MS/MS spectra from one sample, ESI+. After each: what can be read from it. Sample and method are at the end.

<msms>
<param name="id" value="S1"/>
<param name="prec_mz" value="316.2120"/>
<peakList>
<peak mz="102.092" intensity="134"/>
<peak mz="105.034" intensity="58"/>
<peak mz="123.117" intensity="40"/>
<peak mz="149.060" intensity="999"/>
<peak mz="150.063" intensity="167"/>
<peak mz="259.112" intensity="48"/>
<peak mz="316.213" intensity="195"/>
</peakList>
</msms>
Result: Likely formula C16H29NO5 ([M+H]+, ion C16H30NO5+). A better scan would help confirm this. Confidence 0.83. Observed at 2.0 min.
Fragment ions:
  102.092 = C5H12NO+
  105.034 = C7H5O+
  123.117 = C9H15+
  149.060 = C9H9O2+
  316.213 = C16H30NO5+ (precursor)
Structure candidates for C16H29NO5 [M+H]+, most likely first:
  COC(=O)CCC(=O)OCCN1C(C)(C)CC(O)CC1(C)C, p=17%
  COC(=O)CCC(=O)OC1CC(C)(C)N(CCO)C(C)(C)C1 (in silico), p=4%
  other, p=79%

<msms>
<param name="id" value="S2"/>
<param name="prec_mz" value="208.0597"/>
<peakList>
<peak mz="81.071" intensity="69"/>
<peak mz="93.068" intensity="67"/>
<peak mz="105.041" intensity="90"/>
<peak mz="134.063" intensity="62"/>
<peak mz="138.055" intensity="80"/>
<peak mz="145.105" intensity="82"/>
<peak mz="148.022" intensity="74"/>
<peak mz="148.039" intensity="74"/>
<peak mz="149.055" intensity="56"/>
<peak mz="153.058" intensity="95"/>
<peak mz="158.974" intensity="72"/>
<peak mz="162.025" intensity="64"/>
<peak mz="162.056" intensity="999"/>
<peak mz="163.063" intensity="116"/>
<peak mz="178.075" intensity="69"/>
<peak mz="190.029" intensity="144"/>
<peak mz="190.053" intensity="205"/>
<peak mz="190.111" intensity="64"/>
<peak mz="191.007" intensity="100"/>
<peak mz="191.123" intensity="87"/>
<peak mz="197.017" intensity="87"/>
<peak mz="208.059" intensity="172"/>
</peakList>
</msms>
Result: Likely formula C10H9NO4 ([M+H]+, ion C10H10NO4+). A better scan would help confirm this. Confidence 0.85. Observed at 1.6 min.
Fragment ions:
  138.055 = C7H8NO2+
  148.039 = C8H6NO2+
  162.056 = C9H8NO2+
  163.063 = C9H9NO2+•
  208.059 = C10H10NO4+ (precursor)
Structure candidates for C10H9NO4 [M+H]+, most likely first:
  2-(6-hydroxy-2-oxo-1,3-dihydroindol-3-yl)acetic acid, O=C(O)CC1C(=O)Nc2cc(O)ccc21, p=6%
  2-(7-hydroxy-2-oxo-1,3-dihydroindol-3-yl)acetic acid, O=C(O)CC1C(=O)Nc2c(O)cccc21, p=6%
  2-(5-hydroxy-2-oxo-1,3-dihydroindol-3-yl)acetic acid, O=C(O)CC1C(=O)Nc2ccc(O)cc21 (in silico), p=4%
  other, p=84%

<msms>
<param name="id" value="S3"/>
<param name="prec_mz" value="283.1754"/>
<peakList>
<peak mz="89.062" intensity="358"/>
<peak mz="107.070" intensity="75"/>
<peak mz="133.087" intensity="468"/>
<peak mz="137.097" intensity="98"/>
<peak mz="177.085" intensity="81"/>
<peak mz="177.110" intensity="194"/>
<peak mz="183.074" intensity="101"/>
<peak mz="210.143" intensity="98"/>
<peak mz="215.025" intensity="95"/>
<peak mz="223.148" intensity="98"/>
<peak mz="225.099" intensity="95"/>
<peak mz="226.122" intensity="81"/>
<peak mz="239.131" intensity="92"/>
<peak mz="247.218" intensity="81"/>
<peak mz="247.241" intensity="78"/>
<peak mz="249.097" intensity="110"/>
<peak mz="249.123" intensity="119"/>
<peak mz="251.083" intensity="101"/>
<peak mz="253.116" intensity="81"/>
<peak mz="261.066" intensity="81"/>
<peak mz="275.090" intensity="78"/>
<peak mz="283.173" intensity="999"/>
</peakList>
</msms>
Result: Low-mass fragments fit 107.070 C4H11O3+. Observed at 1.8 min.

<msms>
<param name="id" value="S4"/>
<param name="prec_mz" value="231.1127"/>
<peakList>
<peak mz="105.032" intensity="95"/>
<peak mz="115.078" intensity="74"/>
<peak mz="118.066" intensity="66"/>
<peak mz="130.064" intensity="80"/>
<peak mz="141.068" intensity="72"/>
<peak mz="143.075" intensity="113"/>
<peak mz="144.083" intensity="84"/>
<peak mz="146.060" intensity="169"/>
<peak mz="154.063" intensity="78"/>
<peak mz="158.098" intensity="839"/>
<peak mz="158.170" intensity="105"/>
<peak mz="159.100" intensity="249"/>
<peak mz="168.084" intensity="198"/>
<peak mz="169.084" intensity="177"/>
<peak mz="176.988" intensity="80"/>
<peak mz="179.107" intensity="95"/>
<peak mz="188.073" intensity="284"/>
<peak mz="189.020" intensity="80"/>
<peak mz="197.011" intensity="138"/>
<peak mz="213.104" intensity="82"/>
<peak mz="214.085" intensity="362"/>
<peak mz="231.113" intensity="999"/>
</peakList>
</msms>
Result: Likely formula C13H14N2O2 ([M+H]+, ion C13H15N2O2+). Some main peaks are unassigned, so the spectrum may be mixed. Observed at 1.7 min.

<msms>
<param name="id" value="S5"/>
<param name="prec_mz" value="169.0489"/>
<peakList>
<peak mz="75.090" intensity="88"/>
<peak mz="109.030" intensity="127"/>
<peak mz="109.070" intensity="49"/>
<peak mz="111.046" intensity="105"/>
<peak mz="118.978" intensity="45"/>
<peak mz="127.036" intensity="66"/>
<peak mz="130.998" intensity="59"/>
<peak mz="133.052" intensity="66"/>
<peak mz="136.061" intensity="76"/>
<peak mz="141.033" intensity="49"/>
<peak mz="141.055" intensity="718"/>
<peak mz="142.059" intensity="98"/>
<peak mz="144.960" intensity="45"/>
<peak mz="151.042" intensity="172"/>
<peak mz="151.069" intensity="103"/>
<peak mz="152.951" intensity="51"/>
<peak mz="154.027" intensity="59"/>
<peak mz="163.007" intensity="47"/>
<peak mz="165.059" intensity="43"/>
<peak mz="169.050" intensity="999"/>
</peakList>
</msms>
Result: The ion is C8H9O4+. A better scan would help confirm this. Observed at 1.6 min.

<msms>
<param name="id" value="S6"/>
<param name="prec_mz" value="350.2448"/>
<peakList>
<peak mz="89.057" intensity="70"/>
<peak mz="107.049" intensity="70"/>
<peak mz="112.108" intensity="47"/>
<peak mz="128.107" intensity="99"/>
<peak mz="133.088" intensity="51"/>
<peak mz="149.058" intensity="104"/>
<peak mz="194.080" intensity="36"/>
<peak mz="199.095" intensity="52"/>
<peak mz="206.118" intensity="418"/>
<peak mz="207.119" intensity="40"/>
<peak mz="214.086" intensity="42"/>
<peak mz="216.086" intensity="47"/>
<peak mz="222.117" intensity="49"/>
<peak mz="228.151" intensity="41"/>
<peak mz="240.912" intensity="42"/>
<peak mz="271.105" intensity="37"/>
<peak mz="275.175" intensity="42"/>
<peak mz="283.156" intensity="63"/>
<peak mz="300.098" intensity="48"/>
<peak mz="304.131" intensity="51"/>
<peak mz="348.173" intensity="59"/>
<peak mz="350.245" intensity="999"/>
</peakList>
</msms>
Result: Low-mass fragments fit 128.107 C7H14NO+, 107.049 C7H7O+. Observed at 2.0 min.

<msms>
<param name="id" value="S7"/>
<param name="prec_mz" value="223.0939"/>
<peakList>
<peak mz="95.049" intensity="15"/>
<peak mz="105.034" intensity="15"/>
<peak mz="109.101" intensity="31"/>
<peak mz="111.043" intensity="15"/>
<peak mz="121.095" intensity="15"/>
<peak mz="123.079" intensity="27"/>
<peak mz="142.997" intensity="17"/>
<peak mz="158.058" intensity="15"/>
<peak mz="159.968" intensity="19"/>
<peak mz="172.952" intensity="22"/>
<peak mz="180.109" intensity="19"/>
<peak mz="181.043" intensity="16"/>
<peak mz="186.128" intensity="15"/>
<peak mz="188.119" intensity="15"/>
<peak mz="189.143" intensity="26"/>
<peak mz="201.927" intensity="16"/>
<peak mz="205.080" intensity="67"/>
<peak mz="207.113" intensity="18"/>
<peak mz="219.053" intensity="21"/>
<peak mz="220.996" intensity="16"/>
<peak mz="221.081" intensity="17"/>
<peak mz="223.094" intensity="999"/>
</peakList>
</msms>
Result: Tentative composition C10H16NaO4+. A better scan would help confirm this. Observed at 1.5 min.

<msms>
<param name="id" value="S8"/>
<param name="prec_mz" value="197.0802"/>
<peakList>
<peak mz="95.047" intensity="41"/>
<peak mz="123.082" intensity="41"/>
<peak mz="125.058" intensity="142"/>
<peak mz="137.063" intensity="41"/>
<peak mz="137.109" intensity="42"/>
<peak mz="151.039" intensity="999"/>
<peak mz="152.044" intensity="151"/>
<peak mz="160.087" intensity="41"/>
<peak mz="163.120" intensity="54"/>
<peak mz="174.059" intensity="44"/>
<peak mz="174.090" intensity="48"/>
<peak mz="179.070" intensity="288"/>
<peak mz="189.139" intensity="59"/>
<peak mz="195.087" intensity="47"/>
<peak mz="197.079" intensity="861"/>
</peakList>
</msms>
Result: Neutral losses: H2O to 179.070, C2H6O to 151.039. Tentative formulas, best first: C10H13O4+ (score 0.33, explains 28%). Observed at 2.0 min.

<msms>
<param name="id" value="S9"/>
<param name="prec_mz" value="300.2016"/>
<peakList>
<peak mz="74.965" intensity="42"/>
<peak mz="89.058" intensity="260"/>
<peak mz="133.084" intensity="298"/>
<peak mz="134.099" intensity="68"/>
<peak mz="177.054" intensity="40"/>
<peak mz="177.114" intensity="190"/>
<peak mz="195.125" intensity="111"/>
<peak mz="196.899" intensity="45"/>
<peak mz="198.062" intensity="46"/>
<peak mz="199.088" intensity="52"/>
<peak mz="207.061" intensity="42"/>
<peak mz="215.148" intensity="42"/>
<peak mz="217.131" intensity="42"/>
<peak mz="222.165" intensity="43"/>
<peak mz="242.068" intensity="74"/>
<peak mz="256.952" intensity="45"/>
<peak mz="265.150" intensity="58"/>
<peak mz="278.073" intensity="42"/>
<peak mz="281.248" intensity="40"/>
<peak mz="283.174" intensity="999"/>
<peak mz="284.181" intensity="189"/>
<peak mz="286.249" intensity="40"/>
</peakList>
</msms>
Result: [M+NH4]+ of C12H26O7; best candidate, uncertain: Hexaethylene glycol, OCCOCCOCCOCCOCCOCCO. A better scan would help confirm this. Confidence 0.54. Observed at 1.8 min.
Fragment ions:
  195.125 = C11H17NO2+•
  283.174 = C12H27O7+
Structure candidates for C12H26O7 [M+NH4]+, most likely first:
  Hexaethylene glycol, OCCOCCOCCOCCOCCOCCO, p=54%
  other, p=46%

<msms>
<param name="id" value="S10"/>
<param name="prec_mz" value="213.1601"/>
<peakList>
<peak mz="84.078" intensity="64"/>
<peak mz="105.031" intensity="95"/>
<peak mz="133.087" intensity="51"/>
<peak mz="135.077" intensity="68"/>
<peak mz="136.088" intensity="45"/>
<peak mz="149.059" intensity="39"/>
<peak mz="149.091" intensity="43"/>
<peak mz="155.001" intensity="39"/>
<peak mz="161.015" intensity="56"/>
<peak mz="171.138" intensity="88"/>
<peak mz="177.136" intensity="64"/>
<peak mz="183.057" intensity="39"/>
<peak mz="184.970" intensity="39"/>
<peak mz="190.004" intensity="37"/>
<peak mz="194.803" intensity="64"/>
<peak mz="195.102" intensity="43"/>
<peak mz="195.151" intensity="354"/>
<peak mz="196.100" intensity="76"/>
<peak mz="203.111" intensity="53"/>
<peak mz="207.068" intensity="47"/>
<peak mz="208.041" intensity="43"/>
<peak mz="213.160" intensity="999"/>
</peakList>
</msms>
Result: Tentative composition C11H21N2O2+. Observed at 1.9 min.

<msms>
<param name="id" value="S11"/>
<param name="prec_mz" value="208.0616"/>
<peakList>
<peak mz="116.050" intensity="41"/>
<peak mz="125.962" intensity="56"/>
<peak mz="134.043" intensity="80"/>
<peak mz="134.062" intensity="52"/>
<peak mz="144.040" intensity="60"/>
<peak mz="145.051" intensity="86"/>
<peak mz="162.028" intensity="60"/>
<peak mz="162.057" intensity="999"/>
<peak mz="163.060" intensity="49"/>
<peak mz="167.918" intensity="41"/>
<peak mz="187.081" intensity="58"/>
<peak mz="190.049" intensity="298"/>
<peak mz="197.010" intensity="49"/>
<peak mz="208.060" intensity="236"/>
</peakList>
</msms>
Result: Neutral losses: CH2O2 to 162.057. Observed at 1.6 min.

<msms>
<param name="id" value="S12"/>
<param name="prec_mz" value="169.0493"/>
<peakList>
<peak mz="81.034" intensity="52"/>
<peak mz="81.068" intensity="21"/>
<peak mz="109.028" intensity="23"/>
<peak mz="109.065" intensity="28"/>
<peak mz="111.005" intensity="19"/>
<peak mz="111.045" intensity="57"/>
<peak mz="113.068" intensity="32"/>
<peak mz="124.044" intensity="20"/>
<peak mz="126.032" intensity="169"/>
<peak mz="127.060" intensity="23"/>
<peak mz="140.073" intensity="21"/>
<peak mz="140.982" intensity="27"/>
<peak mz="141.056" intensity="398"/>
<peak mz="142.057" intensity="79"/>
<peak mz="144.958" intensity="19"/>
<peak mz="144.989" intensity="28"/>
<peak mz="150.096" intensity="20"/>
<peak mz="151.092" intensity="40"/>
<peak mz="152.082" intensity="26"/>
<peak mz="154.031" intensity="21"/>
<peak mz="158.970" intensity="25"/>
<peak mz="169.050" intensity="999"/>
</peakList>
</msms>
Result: Likely formula C8H8O4 ([M+H]+, ion C8H9O4+). Observed at 1.8 min.

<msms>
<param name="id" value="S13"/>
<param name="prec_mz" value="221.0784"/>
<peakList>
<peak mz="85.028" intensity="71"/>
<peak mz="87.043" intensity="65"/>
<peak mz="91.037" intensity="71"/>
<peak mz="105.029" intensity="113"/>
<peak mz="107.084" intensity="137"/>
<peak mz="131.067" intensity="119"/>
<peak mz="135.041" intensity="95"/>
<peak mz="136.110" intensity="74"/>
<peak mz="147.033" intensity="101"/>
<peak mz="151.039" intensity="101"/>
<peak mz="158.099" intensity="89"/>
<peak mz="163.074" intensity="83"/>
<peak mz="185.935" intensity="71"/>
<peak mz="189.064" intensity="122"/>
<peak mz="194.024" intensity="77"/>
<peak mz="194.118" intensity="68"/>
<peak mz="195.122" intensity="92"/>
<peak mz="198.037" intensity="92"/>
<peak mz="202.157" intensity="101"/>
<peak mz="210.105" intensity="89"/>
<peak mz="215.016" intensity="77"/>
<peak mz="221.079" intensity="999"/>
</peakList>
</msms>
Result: Tentative composition C10H14NaO4+. Observed at 1.9 min.

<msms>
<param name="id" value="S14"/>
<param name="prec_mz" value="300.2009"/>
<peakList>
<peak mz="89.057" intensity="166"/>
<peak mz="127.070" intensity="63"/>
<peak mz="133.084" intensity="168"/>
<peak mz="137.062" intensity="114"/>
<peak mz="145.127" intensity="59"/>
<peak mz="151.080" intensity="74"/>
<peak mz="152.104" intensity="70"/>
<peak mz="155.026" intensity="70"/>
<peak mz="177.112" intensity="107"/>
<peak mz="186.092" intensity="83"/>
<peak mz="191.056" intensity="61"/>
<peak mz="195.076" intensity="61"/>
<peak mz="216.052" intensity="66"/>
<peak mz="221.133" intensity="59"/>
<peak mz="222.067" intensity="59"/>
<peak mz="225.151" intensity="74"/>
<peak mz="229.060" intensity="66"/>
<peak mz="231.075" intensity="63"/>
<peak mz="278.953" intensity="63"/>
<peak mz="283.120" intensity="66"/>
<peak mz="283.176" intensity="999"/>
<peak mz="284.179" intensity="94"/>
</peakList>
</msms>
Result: [M+NH4]+ of C12H26O7; best candidate, uncertain: Hexaethylene glycol, OCCOCCOCCOCCOCCOCCO. A better scan would help confirm this. Confidence 0.54. Observed at 1.8 min.
Fragment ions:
  283.176 = C12H27O7+
Structure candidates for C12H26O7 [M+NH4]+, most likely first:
  Hexaethylene glycol, OCCOCCOCCOCCOCCOCCO, p=54%
  other, p=46%

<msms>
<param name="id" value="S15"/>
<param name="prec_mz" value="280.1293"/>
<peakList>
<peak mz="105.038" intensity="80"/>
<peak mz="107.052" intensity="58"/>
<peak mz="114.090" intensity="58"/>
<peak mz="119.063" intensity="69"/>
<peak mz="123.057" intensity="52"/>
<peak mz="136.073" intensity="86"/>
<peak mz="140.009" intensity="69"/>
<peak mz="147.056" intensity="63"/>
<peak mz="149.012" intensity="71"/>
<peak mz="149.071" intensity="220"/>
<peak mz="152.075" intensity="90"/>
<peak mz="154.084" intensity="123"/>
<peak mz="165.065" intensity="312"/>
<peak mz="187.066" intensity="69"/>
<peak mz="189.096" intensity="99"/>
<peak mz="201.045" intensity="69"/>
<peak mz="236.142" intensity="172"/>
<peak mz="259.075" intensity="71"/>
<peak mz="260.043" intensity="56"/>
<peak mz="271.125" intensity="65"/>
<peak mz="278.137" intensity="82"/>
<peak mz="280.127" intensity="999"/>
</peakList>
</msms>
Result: No confident match or formula. Observed at 2.0 min.

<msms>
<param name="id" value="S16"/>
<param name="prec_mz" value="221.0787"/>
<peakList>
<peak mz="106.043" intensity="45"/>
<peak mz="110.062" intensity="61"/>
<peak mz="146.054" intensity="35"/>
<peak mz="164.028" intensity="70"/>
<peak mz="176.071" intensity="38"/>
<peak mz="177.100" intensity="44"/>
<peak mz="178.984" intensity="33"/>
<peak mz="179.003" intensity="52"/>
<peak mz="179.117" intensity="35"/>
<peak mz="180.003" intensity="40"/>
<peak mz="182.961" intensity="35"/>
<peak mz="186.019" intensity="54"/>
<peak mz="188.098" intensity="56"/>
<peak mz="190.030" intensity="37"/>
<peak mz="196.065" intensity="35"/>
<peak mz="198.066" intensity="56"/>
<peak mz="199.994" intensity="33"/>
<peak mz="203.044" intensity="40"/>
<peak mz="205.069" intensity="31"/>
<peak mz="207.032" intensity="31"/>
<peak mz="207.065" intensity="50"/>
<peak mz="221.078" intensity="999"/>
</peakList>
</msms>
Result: Tentative composition C10H14NaO4+. A better scan would help confirm this. Observed at 2.0 min.

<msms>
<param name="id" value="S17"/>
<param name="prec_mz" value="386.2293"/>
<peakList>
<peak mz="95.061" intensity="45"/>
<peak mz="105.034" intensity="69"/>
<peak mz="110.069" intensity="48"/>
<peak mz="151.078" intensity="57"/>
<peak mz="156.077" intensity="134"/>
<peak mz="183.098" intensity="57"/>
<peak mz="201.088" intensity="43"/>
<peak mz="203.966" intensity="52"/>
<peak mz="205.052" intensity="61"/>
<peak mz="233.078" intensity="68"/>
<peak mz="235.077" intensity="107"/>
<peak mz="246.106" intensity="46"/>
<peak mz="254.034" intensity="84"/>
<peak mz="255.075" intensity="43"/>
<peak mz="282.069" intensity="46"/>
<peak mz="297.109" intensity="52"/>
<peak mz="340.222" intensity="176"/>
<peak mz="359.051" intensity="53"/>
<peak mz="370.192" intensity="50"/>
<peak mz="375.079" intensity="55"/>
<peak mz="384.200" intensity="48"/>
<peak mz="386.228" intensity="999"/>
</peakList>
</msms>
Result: Low-mass fragments fit 156.077 C6H10N3O2+, 95.061 C5H7N2+. Observed at 1.7 min.

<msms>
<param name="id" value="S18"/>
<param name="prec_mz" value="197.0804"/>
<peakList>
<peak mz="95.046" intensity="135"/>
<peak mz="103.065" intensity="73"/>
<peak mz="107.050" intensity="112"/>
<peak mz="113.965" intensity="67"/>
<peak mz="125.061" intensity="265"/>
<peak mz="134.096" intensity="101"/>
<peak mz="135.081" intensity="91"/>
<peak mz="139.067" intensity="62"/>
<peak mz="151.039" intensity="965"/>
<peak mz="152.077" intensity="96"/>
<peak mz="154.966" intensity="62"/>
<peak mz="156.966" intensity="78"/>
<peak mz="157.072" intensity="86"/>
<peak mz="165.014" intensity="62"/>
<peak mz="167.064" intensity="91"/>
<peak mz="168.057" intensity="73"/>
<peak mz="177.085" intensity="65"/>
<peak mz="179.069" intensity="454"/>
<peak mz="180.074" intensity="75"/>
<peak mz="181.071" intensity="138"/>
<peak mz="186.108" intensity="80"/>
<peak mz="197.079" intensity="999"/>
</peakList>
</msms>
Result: Tentative composition C10H13O4+. Observed at 1.9 min.

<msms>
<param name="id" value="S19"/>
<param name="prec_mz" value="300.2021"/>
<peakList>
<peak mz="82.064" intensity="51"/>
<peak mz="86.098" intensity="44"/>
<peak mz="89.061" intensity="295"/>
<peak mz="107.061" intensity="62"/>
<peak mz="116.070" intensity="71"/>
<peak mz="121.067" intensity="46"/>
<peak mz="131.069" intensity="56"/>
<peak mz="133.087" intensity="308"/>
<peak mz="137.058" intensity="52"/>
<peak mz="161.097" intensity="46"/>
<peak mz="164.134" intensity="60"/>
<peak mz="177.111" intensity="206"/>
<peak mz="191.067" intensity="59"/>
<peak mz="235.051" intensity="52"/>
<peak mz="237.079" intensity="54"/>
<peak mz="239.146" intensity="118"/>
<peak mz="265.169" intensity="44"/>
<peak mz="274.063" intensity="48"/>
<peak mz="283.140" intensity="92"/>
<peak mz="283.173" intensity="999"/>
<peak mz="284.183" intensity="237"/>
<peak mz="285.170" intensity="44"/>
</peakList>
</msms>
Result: Tentative composition C12H30NO7+. A better scan would help confirm this. Observed at 1.8 min.

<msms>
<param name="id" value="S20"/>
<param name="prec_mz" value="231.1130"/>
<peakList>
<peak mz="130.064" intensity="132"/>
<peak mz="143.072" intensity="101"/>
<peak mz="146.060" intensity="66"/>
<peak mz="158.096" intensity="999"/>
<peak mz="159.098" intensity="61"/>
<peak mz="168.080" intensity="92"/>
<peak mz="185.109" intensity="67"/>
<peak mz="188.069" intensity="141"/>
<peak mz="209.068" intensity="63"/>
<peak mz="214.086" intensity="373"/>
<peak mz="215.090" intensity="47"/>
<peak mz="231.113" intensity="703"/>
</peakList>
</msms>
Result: [M+H]+ of C13H14N2O2, probably Tetrahydroharman-3-carboxylic acid, CC1NC(C(=O)O)Cc2c1[nH]c1ccccc21. A better scan would help confirm this. Confidence 0.80. Observed at 1.8 min.
Fragment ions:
  130.064 = C9H8N+ indolylmethyl (quinolinium)
  146.060 = C9H8NO+
  158.096 = C11H12N+
  168.080 = C12H10N+
  214.086 = C13H12NO2+
  231.113 = C13H15N2O2+ (precursor)
Structure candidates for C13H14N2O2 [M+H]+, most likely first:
  Tetrahydroharman-3-carboxylic acid, CC1NC(C(=O)O)Cc2c1[nH]c1ccccc21, p=80%
  other, p=20%

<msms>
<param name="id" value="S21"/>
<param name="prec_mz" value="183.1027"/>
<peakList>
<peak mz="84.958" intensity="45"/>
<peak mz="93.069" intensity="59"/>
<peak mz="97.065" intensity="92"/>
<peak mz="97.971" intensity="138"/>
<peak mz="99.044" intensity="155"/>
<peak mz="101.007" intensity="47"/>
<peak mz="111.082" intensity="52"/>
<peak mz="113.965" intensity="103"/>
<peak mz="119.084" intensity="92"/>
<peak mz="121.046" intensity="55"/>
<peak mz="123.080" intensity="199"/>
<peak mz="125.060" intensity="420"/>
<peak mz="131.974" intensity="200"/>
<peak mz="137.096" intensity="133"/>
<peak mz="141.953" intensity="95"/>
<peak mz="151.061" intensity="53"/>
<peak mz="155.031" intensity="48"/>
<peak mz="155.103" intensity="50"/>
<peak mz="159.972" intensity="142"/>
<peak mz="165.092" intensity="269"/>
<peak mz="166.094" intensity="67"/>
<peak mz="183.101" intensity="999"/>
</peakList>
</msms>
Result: Neutral losses: H2O to 165.092, C2H4O2 to 123.080. Low-mass fragments fit 137.096 C9H13O+, 123.080 C8H11O+, 99.044 C5H7O2+, 97.065 C6H9O+. Observed at 1.6 min.

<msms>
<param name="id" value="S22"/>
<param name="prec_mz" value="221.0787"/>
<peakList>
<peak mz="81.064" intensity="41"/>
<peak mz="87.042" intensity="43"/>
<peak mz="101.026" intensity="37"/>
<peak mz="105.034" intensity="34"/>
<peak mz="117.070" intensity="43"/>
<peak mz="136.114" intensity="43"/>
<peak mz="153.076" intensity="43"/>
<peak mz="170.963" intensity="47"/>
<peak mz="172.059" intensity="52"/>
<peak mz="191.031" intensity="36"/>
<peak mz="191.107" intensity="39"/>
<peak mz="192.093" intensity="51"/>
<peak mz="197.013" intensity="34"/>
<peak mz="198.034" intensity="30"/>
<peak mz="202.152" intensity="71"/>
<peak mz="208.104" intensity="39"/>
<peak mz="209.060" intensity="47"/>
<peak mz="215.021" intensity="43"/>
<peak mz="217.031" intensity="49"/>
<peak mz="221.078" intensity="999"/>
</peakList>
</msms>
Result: Tentative composition C10H14NaO4+. A better scan would help confirm this. Observed at 2.0 min.

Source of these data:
Species: Homo sapiens
MS platform: maXis
Material: feces
Dataset: Danone fermentation study
MassIVE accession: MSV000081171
